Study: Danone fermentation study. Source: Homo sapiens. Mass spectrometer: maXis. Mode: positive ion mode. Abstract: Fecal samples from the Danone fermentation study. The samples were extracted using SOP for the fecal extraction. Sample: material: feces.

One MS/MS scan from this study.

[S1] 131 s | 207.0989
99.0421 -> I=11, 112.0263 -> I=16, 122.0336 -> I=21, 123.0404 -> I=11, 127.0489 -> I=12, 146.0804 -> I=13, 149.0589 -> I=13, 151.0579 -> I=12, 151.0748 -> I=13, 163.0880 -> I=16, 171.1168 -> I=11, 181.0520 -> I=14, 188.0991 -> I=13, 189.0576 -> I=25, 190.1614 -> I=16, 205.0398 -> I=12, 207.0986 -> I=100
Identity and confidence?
Best ion formula, uncertain: C10H16NaO3+. This ion alone may not settle the call.
